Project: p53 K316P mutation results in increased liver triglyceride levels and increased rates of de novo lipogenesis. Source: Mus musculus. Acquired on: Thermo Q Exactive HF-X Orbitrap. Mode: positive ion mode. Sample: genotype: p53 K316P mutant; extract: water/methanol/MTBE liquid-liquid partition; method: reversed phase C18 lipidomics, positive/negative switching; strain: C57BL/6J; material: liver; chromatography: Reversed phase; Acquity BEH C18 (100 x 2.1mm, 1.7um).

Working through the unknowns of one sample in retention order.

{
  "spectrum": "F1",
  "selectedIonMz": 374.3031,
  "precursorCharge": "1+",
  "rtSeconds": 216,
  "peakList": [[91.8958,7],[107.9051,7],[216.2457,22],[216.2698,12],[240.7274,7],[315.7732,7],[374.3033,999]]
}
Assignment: Ion formula C22H41NNaO2+; adduct and structure open. Another ion of the same compound would help confirm this.

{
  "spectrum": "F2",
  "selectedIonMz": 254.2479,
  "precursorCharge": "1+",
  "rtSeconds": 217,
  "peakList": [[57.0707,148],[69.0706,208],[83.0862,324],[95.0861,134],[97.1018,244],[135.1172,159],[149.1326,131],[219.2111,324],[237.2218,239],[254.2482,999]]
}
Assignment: Likely formula C16H31NO ([M+H]+, ion C16H32NO+). Likely class: Fatty Acyls. Confidence 0.75.
Peak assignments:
- m/z 254.2482 precursor
- m/z 237.2218 C16H29O+
- m/z 219.2111 C16H27+
- m/z 135.1172 C10H15+
- m/z 97.1018 C7H13+
- m/z 95.0861 C7H11+
- m/z 83.0862 C6H11+
- m/z 69.0706 C5H9+
- m/z 57.0707 C4H9+

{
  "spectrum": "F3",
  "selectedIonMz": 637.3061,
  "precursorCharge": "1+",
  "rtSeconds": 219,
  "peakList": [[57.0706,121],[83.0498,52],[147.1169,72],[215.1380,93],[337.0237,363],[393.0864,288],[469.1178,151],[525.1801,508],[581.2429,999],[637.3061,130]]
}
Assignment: Tentatively CC(C)(C)c1ccc(OP2(=O)OCC3(CO2)COP(=O)(Oc2ccc(C(C)(C)C)cc2C(C)(C)C)OC3)c(C(C)(C)C)c1 (C33H50O8P2, [M+H]+). Likely class: Organic phosphoric acids and derivatives. Confidence 0.65.
Peak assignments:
- m/z 637.3061 precursor
- m/z 581.2429 C29H43O8P2+
- m/z 525.1801 C25H35O8P2+
- m/z 469.1178 C21H27O8P2+
- m/z 393.0864 C15H23O8P2+
- m/z 337.0237 C11H15O8P2+
- m/z 147.1169 C11H15+
- m/z 83.0498 C5H7O+
- m/z 57.0706 C4H9+
Possible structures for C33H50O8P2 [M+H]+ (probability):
- 0.65 CC(C)(C)c1ccc(OP2(=O)OCC3(CO2)COP(=O)(Oc2ccc(C(C)(C)C)cc2C(C)(C)C)OC3)c(C(C)(C)C)c1
- 0.35 none of these

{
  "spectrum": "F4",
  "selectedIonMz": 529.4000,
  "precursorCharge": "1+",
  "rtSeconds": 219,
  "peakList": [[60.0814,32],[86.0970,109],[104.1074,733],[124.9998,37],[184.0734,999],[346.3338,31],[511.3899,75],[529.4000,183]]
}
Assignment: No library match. Formula candidates: C32H53N2O4+ (score 0.82, explains 90%); C25H58N2O7P+ (score 0.16, explains 100%). Assuming C32H53N2O4+: fragments: 511.3899 C32H51N2O3+, 104.1074 C5H14NO+, 86.0970 C5H12N+.

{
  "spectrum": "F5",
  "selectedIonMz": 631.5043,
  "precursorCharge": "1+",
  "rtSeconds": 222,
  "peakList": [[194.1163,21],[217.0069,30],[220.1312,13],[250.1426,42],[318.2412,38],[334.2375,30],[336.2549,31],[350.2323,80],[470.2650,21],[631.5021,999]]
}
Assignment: Tentative composition C36H68N2NaO5+. Confidence 0.70.
Peak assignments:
- m/z 631.5021 precursor
- m/z 350.2323 C18H33NNaO4+
- m/z 336.2549 C20H34NO3+
- m/z 318.2412 C18H33NNaO2+
- m/z 250.1426 C12H21NNaO3+
- m/z 220.1312 C11H19NNaO2+
- m/z 194.1163 C9H17NNaO2+

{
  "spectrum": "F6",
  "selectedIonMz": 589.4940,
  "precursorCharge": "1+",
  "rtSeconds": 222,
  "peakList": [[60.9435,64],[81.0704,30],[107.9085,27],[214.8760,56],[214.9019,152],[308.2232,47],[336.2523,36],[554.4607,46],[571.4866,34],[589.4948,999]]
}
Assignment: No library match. No confident formula. Losses from the precursor: H2O to 571.4866. Low-mass fragments fit 81.0704 C6H9+.

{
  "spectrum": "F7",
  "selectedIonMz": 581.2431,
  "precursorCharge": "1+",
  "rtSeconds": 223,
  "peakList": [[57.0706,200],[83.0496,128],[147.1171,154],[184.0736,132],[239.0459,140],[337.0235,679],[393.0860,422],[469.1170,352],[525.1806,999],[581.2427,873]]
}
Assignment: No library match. No confident formula. Losses from the precursor: C4H8 to 525.1806. Low-mass fragments fit 147.1171 C11H15+, 83.0496 C5H7O+, 57.0706 C4H9+.

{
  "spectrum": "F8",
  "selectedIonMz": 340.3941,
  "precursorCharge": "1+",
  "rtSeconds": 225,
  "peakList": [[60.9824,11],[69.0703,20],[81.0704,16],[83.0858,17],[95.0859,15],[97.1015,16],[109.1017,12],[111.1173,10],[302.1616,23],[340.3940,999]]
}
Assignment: Ion formula C23H50N+; adduct and structure open. This scan alone may not settle the call.

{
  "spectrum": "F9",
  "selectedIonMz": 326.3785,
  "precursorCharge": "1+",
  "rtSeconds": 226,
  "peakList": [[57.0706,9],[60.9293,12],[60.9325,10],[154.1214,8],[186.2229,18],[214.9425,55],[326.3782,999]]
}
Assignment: Tentative composition C22H48N+.

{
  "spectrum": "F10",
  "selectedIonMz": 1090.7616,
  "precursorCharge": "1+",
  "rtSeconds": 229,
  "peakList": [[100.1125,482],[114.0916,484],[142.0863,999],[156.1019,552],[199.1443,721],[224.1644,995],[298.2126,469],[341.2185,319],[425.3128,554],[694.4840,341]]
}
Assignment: Likely formula C55H99N11O11 ([M+H]+, ion C55H100N11O11+). Confidence 0.78.
Peak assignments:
- m/z 298.2126 C15H28N3O3+
- m/z 199.1443 C10H19N2O2+
- m/z 156.1019 C8H14NO2+
- m/z 142.0863 C7H12NO2+
- m/z 114.0916 C6H12NO+
- m/z 100.1125 C6H14N+
Possible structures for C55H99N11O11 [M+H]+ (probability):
- 0.17 CCC1NC(=O)CN(C)C(=O)C(C(C)C)N(C)C(=O)C(CC(C)C)N(C)C(=O)C(CC(C)C)N(C)C(=O)C(C)NC(=O)C(C)NC(=O)C(CC(C)C)N(C)C(=O)C(C(C)C)NC(=O)C(CC(C)C)N(C)C(=O)CN(C)C1=O
- 0.83 none of these

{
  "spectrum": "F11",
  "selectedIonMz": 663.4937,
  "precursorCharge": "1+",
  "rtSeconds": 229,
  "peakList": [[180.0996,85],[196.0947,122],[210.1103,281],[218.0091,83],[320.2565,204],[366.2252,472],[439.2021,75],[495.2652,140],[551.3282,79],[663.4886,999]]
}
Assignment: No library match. Formula candidates: C36H68N2NaO7+ (score 0.11, explains 66%).

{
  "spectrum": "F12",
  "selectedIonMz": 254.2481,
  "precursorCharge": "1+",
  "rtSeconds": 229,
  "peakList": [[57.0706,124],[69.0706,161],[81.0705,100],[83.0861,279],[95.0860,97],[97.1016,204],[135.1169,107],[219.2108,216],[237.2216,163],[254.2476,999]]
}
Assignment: Likely formula C16H31NO ([M+H]+, ion C16H32NO+). Likely class: Fatty Acyls. Confidence 0.75.
Peak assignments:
- m/z 254.2476 precursor
- m/z 237.2216 C16H29O+
- m/z 219.2108 C16H27+
- m/z 135.1169 C10H15+
- m/z 97.1016 C7H13+
- m/z 95.0860 C7H11+
- m/z 83.0861 C6H11+
- m/z 81.0705 C6H9+
- m/z 69.0706 C5H9+
- m/z 57.0706 C4H9+

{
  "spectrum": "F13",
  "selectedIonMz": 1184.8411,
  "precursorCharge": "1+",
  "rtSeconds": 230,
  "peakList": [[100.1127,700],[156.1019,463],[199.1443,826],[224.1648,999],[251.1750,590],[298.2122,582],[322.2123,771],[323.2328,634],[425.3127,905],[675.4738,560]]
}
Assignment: [M+H]+ of C62H109N11O11; a weak lead is CC=CCC(C)C=C1C(=O)NC(CC)C(=O)N(C)CC(=O)N(C)C(CC(C)C)C(=O)NC(C(C)C)C(=O)N(C)C(CC(C)C)C(=O)NC(C)C(=O)NC(C)C(=O)N(C)C(CC(C)C)C(=O)N(C)C(CC(C)C)C(=O)N(C)C(C(C)C)C(=O)N1C or something close to it. Confidence 0.52.
Peak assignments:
- m/z 298.2122 C13H26N6O2+•
- m/z 251.1750 C12H21N5O+•
- m/z 224.1648 C13H22NO2+
- m/z 199.1443 C10H19N2O2+
- m/z 156.1019 C8H14NO2+
- m/z 100.1127 C6H14N+
Possible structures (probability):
- 0.21 CC=CCC(C)C=C1C(=O)NC(CC)C(=O)N(C)CC(=O)N(C)C(CC(C)C)C(=O)NC(C(C)C)C(=O)N(C)C(CC(C)C)C(=O)NC(C)C(=O)NC(C)C(=O)N(C)C(CC(C)C)C(=O)N(C)C(CC(C)C)C(=O)N(C)C(C(C)C)C(=O)N1C as [M+H]+
- 0.05 CC=CCC(C)C1CC(C)C2C(=O)N(C)C1C(=O)NC(CC)C(=O)N(C)CC(=O)N(C)C(CC(C)C)C(=O)NC(C(C)C)C(=O)N(C)C(CC(C)C)C(=O)NC(C)C(=O)NC(C)C(=O)N(C)C(CC(C)C)C(=O)N(C)C(CC(C)C)C(=O)N2C as [M+H]+
- 0.03 Isocyclosporin A, CC=CCC(C)C1OC(=O)C(C(C)C)N(C)C(=O)C(CC(C)C)N(C)C(=O)C(CC(C)C)N(C)C(=O)C(C)NC(=O)C(C)NC(=O)C(CC(C)C)N(C)C(=O)C(C(C)C)NC(=O)C(CC(C)C)N(C)C(=O)CN(C)C(=O)C(CC)NC(=O)C1NC as [M+H-H2O]+
- 0.71 none of these

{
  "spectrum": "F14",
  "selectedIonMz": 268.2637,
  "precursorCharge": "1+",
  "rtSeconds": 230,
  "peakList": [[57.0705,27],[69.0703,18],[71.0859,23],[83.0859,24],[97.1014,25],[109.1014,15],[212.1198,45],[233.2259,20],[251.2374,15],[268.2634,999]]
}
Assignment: Ion formula C17H34NO+; adduct and structure open. Confidence 0.99.
Peak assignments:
- m/z 268.2634 precursor
- m/z 251.2374 C17H31O+
- m/z 109.1014 C8H13+
- m/z 97.1014 C7H13+
- m/z 83.0859 C6H11+
- m/z 71.0859 C5H11+
- m/z 69.0703 C5H9+
- m/z 57.0705 C4H9+

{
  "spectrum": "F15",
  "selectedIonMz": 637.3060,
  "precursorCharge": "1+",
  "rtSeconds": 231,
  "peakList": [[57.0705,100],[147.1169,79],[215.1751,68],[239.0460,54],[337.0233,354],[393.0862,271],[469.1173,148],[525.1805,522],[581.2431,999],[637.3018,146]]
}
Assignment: Tentatively CC(C)(C)c1ccc(OP2(=O)OCC3(CO2)COP(=O)(Oc2ccc(C(C)(C)C)cc2C(C)(C)C)OC3)c(C(C)(C)C)c1 (C33H50O8P2, [M+H]+). Likely class: Organic phosphoric acids and derivatives. Confidence 0.65.
Peak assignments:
- m/z 637.3018 precursor
- m/z 581.2431 C29H43O8P2+
- m/z 525.1805 C25H35O8P2+
- m/z 469.1173 C21H27O8P2+
- m/z 393.0862 C15H23O8P2+
- m/z 239.0460 C4H17O7P2+
- m/z 147.1169 C11H15+
- m/z 57.0705 C4H9+
Possible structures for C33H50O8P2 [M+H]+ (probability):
- 0.65 CC(C)(C)c1ccc(OP2(=O)OCC3(CO2)COP(=O)(Oc2ccc(C(C)(C)C)cc2C(C)(C)C)OC3)c(C(C)(C)C)c1
- 0.35 none of these

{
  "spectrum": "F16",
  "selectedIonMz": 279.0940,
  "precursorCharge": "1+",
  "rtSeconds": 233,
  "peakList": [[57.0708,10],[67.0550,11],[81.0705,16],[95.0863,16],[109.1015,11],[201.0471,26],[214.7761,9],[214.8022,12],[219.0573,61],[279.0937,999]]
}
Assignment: Ion formula C18H16OP+; adduct and structure open.

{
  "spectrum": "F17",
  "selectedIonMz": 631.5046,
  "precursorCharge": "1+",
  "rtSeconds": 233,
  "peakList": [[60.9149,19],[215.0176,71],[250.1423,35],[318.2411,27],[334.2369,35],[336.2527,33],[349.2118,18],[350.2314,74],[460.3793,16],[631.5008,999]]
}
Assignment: Tentative composition C36H68N2NaO5+. This scan alone may not settle the call. Confidence 0.69.
Peak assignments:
- m/z 631.5008 precursor
- m/z 350.2314 C18H33NNaO4+
- m/z 349.2118 C17H30N2NaO4+
- m/z 336.2527 C18H35NNaO3+
- m/z 334.2369 C18H33NNaO3+
- m/z 318.2411 C18H33NNaO2+
- m/z 250.1423 C12H21NNaO3+

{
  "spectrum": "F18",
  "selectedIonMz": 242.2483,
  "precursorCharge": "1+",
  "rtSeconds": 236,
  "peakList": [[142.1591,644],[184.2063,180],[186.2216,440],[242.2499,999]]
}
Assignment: Likely formula C15H31NO ([M+H]+, ion C15H32NO+). Confidence 0.82. The spectrum may be mixed.
Peak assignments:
- m/z 242.2499 precursor
- m/z 186.2216 C12H28N+
- m/z 184.2063 C12H26N+
- m/z 142.1591 C9H20N+

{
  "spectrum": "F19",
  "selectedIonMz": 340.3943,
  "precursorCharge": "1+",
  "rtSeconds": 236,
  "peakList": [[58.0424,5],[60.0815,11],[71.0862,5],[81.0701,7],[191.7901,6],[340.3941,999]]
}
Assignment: Ion formula C23H50N+; adduct and structure open. This scan alone may not settle the call.

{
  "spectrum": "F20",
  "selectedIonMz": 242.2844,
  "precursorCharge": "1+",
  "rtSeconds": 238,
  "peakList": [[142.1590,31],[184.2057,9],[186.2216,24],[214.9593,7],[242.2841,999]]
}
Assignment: [M]+ of C16H36N; a weak lead is Tetrabutylammonium, CCCC[N+](CCCC)(CCCC)CCCC or something close to it. Likely class: Organonitrogen compounds. Confidence 0.60.
Peak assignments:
- m/z 242.2841 precursor
- m/z 186.2216 C12H28N+
- m/z 184.2057 C12H26N+
- m/z 142.1590 C9H20N+
Possible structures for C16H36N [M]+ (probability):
- 0.35 Tetrabutylammonium, CCCC[N+](CCCC)(CCCC)CCCC
- 0.65 none of these

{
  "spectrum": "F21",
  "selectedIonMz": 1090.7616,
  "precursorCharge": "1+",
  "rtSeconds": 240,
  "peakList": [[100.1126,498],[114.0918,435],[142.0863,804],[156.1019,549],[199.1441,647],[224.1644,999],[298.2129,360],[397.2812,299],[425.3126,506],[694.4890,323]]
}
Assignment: Likely formula C55H99N11O11 ([M+H]+, ion C55H100N11O11+). Confidence 0.78.
Peak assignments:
- m/z 298.2129 C15H28N3O3+
- m/z 199.1441 C10H19N2O2+
- m/z 156.1019 C8H14NO2+
- m/z 142.0863 C7H12NO2+
- m/z 114.0918 C6H12NO+
- m/z 100.1126 C6H14N+
Possible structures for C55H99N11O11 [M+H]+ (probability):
- 0.17 CCC1NC(=O)CN(C)C(=O)C(C(C)C)N(C)C(=O)C(CC(C)C)N(C)C(=O)C(CC(C)C)N(C)C(=O)C(C)NC(=O)C(C)NC(=O)C(CC(C)C)N(C)C(=O)C(C(C)C)NC(=O)C(CC(C)C)N(C)C(=O)CN(C)C1=O
- 0.83 none of these

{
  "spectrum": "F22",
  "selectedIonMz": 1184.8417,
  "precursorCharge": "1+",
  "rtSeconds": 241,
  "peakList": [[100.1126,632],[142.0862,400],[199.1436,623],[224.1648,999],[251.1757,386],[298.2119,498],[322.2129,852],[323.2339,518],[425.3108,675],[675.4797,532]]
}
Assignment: [M+H]+ of C62H109N11O11; a weak lead is CC=CCC(C)C=C1C(=O)NC(CC)C(=O)N(C)CC(=O)N(C)C(CC(C)C)C(=O)NC(C(C)C)C(=O)N(C)C(CC(C)C)C(=O)NC(C)C(=O)NC(C)C(=O)N(C)C(CC(C)C)C(=O)N(C)C(CC(C)C)C(=O)N(C)C(C(C)C)C(=O)N1C or something close to it. Confidence 0.52.
Peak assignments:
- m/z 323.2339 C18H31N2O3+
- m/z 322.2129 C17H28N3O3+
- m/z 298.2119 C11H24N9O+
- m/z 251.1757 C14H23N2O2+
- m/z 224.1648 C13H22NO2+
- m/z 142.0862 C7H12NO2+
- m/z 100.1126 C6H14N+
Possible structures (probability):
- 0.21 CC=CCC(C)C=C1C(=O)NC(CC)C(=O)N(C)CC(=O)N(C)C(CC(C)C)C(=O)NC(C(C)C)C(=O)N(C)C(CC(C)C)C(=O)NC(C)C(=O)NC(C)C(=O)N(C)C(CC(C)C)C(=O)N(C)C(CC(C)C)C(=O)N(C)C(C(C)C)C(=O)N1C as [M+H]+
- 0.05 CC=CCC(C)C1CC(C)C2C(=O)N(C)C1C(=O)NC(CC)C(=O)N(C)CC(=O)N(C)C(CC(C)C)C(=O)NC(C(C)C)C(=O)N(C)C(CC(C)C)C(=O)NC(C)C(=O)NC(C)C(=O)N(C)C(CC(C)C)C(=O)N(C)C(CC(C)C)C(=O)N2C as [M+H]+
- 0.03 Isocyclosporin A, CC=CCC(C)C1OC(=O)C(C(C)C)N(C)C(=O)C(CC(C)C)N(C)C(=O)C(CC(C)C)N(C)C(=O)C(C)NC(=O)C(C)NC(=O)C(CC(C)C)N(C)C(=O)C(C(C)C)NC(=O)C(CC(C)C)N(C)C(=O)CN(C)C(=O)C(CC)NC(=O)C1NC as [M+H-H2O]+
- 0.71 none of these

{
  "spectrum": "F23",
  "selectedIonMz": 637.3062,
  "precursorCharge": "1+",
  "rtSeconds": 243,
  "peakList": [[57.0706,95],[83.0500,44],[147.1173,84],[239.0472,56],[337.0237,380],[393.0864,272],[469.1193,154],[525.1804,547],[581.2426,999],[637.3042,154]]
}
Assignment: Tentatively CC(C)(C)c1ccc(OP2(=O)OCC3(CO2)COP(=O)(Oc2ccc(C(C)(C)C)cc2C(C)(C)C)OC3)c(C(C)(C)C)c1 (C33H50O8P2, [M+H]+). Likely class: Organic phosphoric acids and derivatives. Confidence 0.65.
Peak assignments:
- m/z 637.3042 precursor
- m/z 581.2426 C29H43O8P2+
- m/z 525.1804 C25H35O8P2+
- m/z 469.1193 C21H27O8P2+
- m/z 393.0864 C15H23O8P2+
- m/z 337.0237 C11H15O8P2+
- m/z 239.0472 C11H12O4P+
- m/z 147.1173 C11H15+
- m/z 83.0500 C5H7O+
- m/z 57.0706 C4H9+
Possible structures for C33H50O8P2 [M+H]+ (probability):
- 0.65 CC(C)(C)c1ccc(OP2(=O)OCC3(CO2)COP(=O)(Oc2ccc(C(C)(C)C)cc2C(C)(C)C)OC3)c(C(C)(C)C)c1
- 0.35 none of these

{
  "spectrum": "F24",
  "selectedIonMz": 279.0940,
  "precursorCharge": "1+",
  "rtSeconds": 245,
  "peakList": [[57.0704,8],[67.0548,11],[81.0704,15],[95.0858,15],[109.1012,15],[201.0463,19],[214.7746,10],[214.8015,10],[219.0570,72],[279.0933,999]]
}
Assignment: Ion formula C18H16OP+; adduct and structure open.

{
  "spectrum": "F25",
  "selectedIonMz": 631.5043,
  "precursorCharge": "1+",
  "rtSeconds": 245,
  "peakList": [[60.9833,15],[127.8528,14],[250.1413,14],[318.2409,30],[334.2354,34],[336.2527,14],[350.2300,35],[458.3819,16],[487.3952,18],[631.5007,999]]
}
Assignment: Tentative composition C36H68N2NaO5+. This scan alone may not settle the call. Confidence 0.69.
Peak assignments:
- m/z 631.5007 precursor
- m/z 350.2300 C18H33NNaO4+
- m/z 336.2527 C18H35NNaO3+
- m/z 334.2354 C18H33NNaO3+
- m/z 318.2409 C18H33NNaO2+
- m/z 250.1413 C12H21NNaO3+

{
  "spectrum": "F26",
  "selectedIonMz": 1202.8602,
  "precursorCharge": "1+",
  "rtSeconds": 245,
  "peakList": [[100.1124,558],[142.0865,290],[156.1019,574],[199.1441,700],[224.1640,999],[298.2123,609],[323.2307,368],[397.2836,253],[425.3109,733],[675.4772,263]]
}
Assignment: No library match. No confident formula. Low-mass fragments fit 142.0865 C7H12NO2+, 100.1124 C6H14N+.

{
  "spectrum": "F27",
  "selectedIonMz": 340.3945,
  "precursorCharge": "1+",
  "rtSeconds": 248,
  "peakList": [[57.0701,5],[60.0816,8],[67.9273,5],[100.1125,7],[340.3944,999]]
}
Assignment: [M]+ of C23H50N; a weak lead is Eicosyltrimethylammonium, CCCCCCCCCCCCCCCCCCCC[N+](C)(C)C or something close to it. Confidence 0.53.
Peak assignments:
- m/z 340.3944 precursor
- m/z 100.1125 C6H14N+
- m/z 60.0816 C3H10N+
- m/z 57.0701 C4H9+
Possible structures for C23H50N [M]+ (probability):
- 0.24 Eicosyltrimethylammonium, CCCCCCCCCCCCCCCCCCCC[N+](C)(C)C
- 0.76 none of these

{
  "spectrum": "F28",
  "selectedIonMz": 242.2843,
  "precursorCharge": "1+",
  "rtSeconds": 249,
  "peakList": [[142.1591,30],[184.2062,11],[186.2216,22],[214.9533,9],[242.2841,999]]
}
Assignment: [M]+ of C16H36N; probably Tetrabutylammonium, CCCC[N+](CCCC)(CCCC)CCCC or a near isomer. Likely class: Organonitrogen compounds. Confidence 0.89.
Peak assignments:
- m/z 242.2841 precursor
- m/z 186.2216 C12H28N+
- m/z 184.2062 C12H26N+
- m/z 142.1591 C9H20N+
Possible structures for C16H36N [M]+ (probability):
- 0.40 Tetrabutylammonium, CCCC[N+](CCCC)(CCCC)CCCC
- 0.60 none of these

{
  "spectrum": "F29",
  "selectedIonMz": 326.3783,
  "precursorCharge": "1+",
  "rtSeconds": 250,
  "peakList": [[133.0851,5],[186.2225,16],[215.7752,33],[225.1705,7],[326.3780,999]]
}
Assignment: Ion formula C22H48N+; adduct and structure open.

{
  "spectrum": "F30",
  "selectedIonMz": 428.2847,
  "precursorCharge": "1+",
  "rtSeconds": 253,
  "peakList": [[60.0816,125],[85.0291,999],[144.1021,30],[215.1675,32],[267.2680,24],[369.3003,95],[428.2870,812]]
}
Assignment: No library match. Formula candidates: C19H42NO9+ (score 0.32, explains 84%); C23H42NO4S+ (score 0.09, explains 90%). Low-mass fragments fit 85.0291 C4H5O2+, 60.0816 C3H10N+. The spectrum may be mixed.

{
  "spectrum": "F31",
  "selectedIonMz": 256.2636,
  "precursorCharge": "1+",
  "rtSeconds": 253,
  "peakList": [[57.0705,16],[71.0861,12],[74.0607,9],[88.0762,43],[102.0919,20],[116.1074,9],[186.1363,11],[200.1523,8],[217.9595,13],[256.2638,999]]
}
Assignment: [M+H]+ of C16H33NO; probably Palmitamide, CCCCCCCCCCCCCCCC(N)=O or a near isomer. Likely class: Fatty Acyls. Confidence 0.84.
Peak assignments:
- m/z 256.2638 precursor
- m/z 116.1074 C6H14NO+
- m/z 102.0919 C5H12NO+
- m/z 88.0762 C4H10NO+
- m/z 74.0607 C3H8NO+
- m/z 71.0861 C5H11+
- m/z 57.0705 C4H9+
Possible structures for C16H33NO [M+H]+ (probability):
- 0.84 Palmitamide, CCCCCCCCCCCCCCCC(N)=O
- 0.16 none of these

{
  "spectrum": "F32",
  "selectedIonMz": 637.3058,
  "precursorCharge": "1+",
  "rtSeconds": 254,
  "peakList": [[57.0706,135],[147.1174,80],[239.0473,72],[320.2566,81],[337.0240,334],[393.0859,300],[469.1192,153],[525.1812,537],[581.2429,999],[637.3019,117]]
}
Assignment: Tentatively CC(C)(C)c1ccc(OP2(=O)OCC3(CO2)COP(=O)(Oc2ccc(C(C)(C)C)cc2C(C)(C)C)OC3)c(C(C)(C)C)c1 (C33H50O8P2, [M+H]+). Likely class: Organic phosphoric acids and derivatives. Confidence 0.65.
Peak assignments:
- m/z 637.3019 precursor
- m/z 581.2429 C29H43O8P2+
- m/z 525.1812 C25H35O8P2+
- m/z 469.1192 C21H27O8P2+
- m/z 337.0240 C11H15O8P2+
- m/z 239.0473 C11H12O4P+
- m/z 147.1174 C11H15+
- m/z 57.0706 C4H9+
Possible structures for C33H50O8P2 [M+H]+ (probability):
- 0.65 CC(C)(C)c1ccc(OP2(=O)OCC3(CO2)COP(=O)(Oc2ccc(C(C)(C)C)cc2C(C)(C)C)OC3)c(C(C)(C)C)c1
- 0.35 none of these

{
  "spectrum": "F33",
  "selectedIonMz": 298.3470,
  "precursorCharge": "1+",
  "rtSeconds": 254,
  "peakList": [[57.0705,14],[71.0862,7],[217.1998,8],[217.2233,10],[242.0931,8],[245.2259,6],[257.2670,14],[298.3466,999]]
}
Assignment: Tentative composition C20H44N+.

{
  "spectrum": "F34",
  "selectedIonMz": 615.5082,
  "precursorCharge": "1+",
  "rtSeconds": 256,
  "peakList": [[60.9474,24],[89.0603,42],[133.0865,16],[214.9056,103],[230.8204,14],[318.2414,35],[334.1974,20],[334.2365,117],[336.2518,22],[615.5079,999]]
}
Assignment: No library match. No confident formula. Low-mass fragments fit 133.0865 C6H13O3+, 89.0603 C4H9O2+.
